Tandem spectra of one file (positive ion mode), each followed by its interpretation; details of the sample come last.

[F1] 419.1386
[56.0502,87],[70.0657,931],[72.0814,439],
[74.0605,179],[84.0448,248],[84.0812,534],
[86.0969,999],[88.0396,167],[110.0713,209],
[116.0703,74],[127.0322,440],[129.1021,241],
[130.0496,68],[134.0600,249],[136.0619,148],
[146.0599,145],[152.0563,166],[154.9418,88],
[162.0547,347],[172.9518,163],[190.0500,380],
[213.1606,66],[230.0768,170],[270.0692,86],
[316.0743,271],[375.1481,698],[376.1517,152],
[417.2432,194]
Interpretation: Tentative formulas, best first: C19H23N4O5S+ (score 0.10, explains 89%). Low-mass fragments fit 130.0496 C5H8NO3+, 116.0703 C5H10NO2+, 110.0713 C5H8N3+, 88.0396 C3H6NO2+, 86.0969 C5H12N+, 84.0812 C5H10N+, 84.0448 C4H6NO+, 74.0605 C3H8NO+, 72.0814 C4H10N+, 70.0657 C4H8N+, 56.0502 C3H6N+. Elutes at 0.9 min.

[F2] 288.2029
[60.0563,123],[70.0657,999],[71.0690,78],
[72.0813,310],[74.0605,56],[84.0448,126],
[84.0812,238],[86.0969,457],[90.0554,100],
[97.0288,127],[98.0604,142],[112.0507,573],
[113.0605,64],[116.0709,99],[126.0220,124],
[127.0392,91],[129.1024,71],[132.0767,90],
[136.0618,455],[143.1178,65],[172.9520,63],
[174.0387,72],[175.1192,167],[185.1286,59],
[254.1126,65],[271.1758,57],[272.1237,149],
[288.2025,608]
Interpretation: Likely formula C12H25N5O3 ([M+H]+, ion C12H26N5O3+). Likely class: Carboxylic acids and derivatives. Elutes at 0.5 min.
Peaks:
- 70.0657 C4H8N+
- 72.0813 C4H10N+
- 74.0605 C3H8NO+
- 84.0448 C4H6NO+
- 84.0812 C5H10N+
- 86.0969 C5H12N+
- 90.0554 C3H8NO2+ (C9H18N4O lost)
- 97.0288 C5H5O2+ (C7H21N5O lost)
- 98.0604 C5H8NO+ (C7H18N4O2 lost)
- 112.0507 C4H6N3O+ (C8H20N2O2 lost)
- 113.0605 C6H9O2+ (C6H17N5O lost)
- 116.0709 C5H10NO2+ (C7H16N4O lost)
- 127.0392 C6H7O3+ (C6H19N5 lost)
- 129.1024 C6H13N2O+ (C6H13N3O2 lost)
- 132.0767 C4H10N3O2+ (C8H16N2O lost)
- 136.0618 C5H6N5+ (C7H20O3 lost)
- 143.1178 C7H15N2O+ (C5H11N3O2 lost)
- 175.1192 C6H15N4O2+ (C6H11NO lost)
- 185.1286 C9H17N2O2+ (C3H9N3O lost)
- 271.1758 C12H23N4O3+ (NH3 lost)
- 288.2025 C12H26N5O3+ precursor

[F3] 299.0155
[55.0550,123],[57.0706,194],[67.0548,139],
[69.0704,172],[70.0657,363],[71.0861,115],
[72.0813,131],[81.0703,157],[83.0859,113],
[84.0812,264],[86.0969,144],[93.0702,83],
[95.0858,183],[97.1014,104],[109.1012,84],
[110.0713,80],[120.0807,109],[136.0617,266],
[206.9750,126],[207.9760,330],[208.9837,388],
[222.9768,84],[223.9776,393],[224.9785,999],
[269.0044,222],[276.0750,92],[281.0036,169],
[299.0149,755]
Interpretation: Low-mass fragments fit 97.1014 C7H13+, 95.0858 C7H11+, 93.0702 C7H9+, 86.0969 C5H12N+, 84.0812 C5H10N+, 83.0859 C6H11+, 81.0703 C6H9+, 72.0813 C4H10N+, 71.0861 C5H11+, 70.0657 C4H8N+, 69.0704 C5H9+, 67.0548 C5H7+, 57.0706 C4H9+, 55.0550 C4H7+. Elutes at 0.9 min.

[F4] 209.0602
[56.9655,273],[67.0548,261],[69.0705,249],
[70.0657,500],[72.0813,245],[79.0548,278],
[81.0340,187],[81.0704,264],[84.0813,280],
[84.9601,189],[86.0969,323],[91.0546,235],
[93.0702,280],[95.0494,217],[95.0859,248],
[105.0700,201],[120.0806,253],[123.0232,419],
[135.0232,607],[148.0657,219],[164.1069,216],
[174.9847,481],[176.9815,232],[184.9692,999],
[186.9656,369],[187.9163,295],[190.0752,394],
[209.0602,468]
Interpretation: Low-mass fragments fit 120.0806 C8H10N+, 86.0969 C5H12N+, 84.0813 C5H10N+, 72.0813 C4H10N+, 70.0657 C4H8N+, 69.0705 C5H9+, 67.0548 C5H7+. Elutes at 0.9 min.

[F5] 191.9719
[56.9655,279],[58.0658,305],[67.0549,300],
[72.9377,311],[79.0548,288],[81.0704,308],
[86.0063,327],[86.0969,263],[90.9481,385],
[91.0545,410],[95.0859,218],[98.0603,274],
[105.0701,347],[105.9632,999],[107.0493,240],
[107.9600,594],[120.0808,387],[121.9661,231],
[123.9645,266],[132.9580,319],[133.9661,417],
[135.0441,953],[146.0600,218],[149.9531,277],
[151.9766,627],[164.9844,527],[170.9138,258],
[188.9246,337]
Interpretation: Unassigned. Elutes at 0.9 min.

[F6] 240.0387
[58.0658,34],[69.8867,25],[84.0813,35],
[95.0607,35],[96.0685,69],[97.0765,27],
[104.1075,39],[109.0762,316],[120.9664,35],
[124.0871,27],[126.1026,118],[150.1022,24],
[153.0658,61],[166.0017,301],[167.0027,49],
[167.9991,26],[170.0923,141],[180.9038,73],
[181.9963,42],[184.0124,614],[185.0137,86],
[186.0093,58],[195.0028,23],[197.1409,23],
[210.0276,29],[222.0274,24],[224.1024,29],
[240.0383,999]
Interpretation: Low-mass fragments fit 58.0658 C3H8N+. Elutes at 0.3 min.

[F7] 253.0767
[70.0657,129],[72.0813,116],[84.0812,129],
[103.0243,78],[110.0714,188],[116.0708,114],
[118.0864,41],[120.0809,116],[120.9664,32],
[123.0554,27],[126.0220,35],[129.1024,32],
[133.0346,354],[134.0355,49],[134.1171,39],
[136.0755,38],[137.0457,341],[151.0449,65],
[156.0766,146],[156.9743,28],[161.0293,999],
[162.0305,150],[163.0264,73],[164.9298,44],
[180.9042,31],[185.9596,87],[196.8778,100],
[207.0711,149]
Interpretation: Mass differences fit CH2O2 to 207.0711. Low-mass fragments fit 120.0809 C8H10N+, 110.0714 C5H8N3+, 84.0812 C5H10N+, 72.0813 C4H10N+, 70.0657 C4H8N+. Elutes at 0.3 min.

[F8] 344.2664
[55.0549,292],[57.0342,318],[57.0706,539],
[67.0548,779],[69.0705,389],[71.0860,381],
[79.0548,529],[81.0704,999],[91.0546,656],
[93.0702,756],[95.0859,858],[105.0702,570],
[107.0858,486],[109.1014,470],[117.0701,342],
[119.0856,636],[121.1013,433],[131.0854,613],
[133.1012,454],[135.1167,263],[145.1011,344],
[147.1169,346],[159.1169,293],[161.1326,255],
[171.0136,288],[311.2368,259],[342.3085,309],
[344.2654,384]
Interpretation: Low-mass fragments fit 161.1326 C12H17+, 147.1169 C11H15+, 135.1167 C10H15+, 133.1012 C10H13+, 131.0854 C10H11+, 121.1013 C9H13+, 119.0856 C9H11+, 117.0701 C9H9+, 109.1014 C8H13+, 107.0858 C8H11+, 105.0702 C8H9+, 95.0859 C7H11+, 93.0702 C7H9+, 91.0546 C7H7+, 81.0704 C6H9+, 79.0548 C6H7+, 71.0860 C5H11+, 69.0705 C5H9+, 67.0548 C5H7+, 57.0706 C4H9+, 57.0342 C3H5O+, 55.0549 C4H7+. Elutes at 0.2 min.

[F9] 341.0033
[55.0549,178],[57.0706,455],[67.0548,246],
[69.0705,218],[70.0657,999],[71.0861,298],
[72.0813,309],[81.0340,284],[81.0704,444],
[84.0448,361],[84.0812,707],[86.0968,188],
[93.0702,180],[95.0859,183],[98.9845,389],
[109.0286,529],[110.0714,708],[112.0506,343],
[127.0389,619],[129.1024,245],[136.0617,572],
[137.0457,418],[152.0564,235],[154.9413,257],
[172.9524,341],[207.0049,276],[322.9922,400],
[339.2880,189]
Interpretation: Low-mass fragments fit 112.0506 C4H6N3O+, 110.0714 C5H8N3+, 109.0286 C6H5O2+, 95.0859 C7H11+, 93.0702 C7H9+, 86.0968 C5H12N+, 84.0812 C5H10N+, 84.0448 C4H6NO+, 81.0704 C6H9+, 81.0340 C5H5O+, 72.0813 C4H10N+, 71.0861 C5H11+, 70.0657 C4H8N+, 69.0705 C5H9+, 67.0548 C5H7+, 57.0706 C4H9+, 55.0549 C4H7+. Elutes at 0.8 min.

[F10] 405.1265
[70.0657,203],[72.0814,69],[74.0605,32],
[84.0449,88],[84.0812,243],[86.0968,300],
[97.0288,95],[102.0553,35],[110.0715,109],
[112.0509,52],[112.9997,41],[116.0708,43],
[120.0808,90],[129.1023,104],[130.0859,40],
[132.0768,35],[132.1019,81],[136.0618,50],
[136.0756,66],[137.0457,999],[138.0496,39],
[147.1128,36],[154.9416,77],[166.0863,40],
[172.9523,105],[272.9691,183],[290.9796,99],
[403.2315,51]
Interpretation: Low-mass fragments fit 120.0808 C8H10N+, 112.0509 C4H6N3O+, 110.0715 C5H8N3+, 97.0288 C5H5O2+, 86.0968 C5H12N+, 84.0812 C5H10N+, 84.0449 C4H6NO+, 72.0814 C4H10N+, 70.0657 C4H8N+. Elutes at 0.5 min.

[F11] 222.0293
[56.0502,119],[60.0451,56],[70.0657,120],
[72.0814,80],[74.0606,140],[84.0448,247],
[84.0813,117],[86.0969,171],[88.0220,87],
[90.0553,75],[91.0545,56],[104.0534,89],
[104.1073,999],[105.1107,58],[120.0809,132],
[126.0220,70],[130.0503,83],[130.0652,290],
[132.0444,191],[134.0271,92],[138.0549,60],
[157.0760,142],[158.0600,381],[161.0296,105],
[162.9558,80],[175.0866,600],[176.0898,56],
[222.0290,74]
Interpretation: [M+K]+ of C5H14NO4P, probably Phosphocholine, C[N+](C)(C)CCOP(=O)([O-])O. Elutes at 0.4 min.
Possible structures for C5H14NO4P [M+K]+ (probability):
- 82% Phosphocholine, C[N+](C)(C)CCOP(=O)([O-])O
- 18% other
Peaks:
- 56.0502 C3H6N+ (C2H8KO4P lost)
- 60.0451 C2H6NO+ (C3H8KO3P lost)
- 70.0657 C4H8N+ (CH6KO4P lost)
- 72.0814 C4H10N+ (CH4KO4P lost)
- 74.0606 C3H8NO+ (C2H6KO3P lost)
- 84.0448 C4H6NO+ (CH8KO3P lost)
- 84.0813 C5H10N+ (H4KO4P lost)
- 86.0969 C5H12N+ (H2KO4P lost)
- 104.1073 C5H14NO+ choline
- 162.9558 C2H5KO4P+ (C3H9N lost)
- 222.0290 C5H14KNO4P+ precursor

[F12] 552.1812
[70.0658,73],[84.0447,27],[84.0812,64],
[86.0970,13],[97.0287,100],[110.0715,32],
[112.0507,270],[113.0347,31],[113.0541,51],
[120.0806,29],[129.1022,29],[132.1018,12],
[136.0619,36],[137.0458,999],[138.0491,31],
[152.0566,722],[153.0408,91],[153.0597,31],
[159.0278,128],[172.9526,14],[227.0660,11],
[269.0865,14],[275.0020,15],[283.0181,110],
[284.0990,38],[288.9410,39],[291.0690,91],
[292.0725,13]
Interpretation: Low-mass fragments fit 112.0507 C4H6N3O+, 97.0287 C5H5O2+, 84.0812 C5H10N+, 70.0658 C4H8N+. Elutes at 0.5 min.

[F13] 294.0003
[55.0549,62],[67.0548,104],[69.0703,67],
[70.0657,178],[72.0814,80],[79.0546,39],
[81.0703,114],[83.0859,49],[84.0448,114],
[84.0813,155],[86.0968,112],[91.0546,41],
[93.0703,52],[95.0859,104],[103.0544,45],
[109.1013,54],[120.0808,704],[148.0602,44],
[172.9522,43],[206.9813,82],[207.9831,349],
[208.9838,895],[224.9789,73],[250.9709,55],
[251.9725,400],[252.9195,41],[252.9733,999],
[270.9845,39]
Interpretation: Low-mass fragments fit 93.0703 C7H9+, 86.0968 C5H12N+, 84.0813 C5H10N+, 84.0448 C4H6NO+, 81.0703 C6H9+, 72.0814 C4H10N+, 70.0657 C4H8N+, 69.0703 C5H9+, 67.0548 C5H7+, 55.0549 C4H7+. Elutes at 0.8 min.

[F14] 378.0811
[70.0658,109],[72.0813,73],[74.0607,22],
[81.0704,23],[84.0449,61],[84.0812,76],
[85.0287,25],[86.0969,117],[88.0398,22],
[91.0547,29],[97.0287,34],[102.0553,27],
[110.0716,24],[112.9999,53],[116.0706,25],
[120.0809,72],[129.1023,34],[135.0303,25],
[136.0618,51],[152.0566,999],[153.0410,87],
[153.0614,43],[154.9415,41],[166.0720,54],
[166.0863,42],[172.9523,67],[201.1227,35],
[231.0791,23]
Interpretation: [M+H]+ of C11H16N5O8P; a weak lead is COCC1OC(n2cnc3c(=O)[nH]c(N)nc32)C(O)C1OP(=O)(O)O or something close to it. Elutes at 0.7 min.
Peaks:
- 70.0658 C4H8N+
- 72.0813 C4H10N+
- 84.0449 C4H6NO+
- 84.0812 C5H10N+
- 86.0969 C5H12N+
- 112.9999 CH6O4P+
- 120.0809 C8H10N+
- 136.0618 C5H6N5+
- 153.0410 C5H5N4O2+

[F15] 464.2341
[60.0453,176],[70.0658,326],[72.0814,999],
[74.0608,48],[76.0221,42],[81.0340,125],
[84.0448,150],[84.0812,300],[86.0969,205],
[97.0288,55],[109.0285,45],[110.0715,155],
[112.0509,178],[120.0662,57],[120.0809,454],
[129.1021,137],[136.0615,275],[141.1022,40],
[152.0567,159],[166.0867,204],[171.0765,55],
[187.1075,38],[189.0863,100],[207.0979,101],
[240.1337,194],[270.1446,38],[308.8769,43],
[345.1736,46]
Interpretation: Likely formula C18H33N5O9 ([M+H]+, ion C18H34N5O9+). A better scan would help confirm this. Elutes at 0.7 min.
Possible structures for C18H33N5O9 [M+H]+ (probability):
- 10% CC(N)C(=O)NC(CO)C(=O)NC(C(=O)NC(CO)C(=O)NC(C(=O)O)C(C)O)C(C)C (in silico)
- 90% other
Peaks:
- 60.0453 C2H6NO+
- 70.0658 C4H8N+
- 72.0814 C4H10N+
- 74.0608 C3H8NO+
- 81.0340 C5H5O+
- 84.0448 C4H6NO+
- 84.0812 C5H10N+
- 86.0969 C5H12N+
- 97.0288 C5H5O2+
- 109.0285 C6H5O2+
- 110.0715 C5H8N3+
- 112.0509 C4H6N3O+
- 120.0662 C4H10NO3+
- 120.0809 C8H10N+
- 129.1021 C6H13N2O+
- 152.0567 C5H6N5O+
- 166.0867 C9H12NO2+
- 171.0765 C7H11N2O3+
- 207.0979 C7H15N2O5+
- 240.1337 C11H18N3O3+

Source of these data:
Source: Mus musculus
Mass spectrometer: Q Exactive Plus
This injection: material: oesophagus; strain: C3H/HeJ; time: 17 days after infection; health: healthy; treatment: uninfected, no treatment; method: C8 column, positive mode, Q Exactive Plus
Dataset: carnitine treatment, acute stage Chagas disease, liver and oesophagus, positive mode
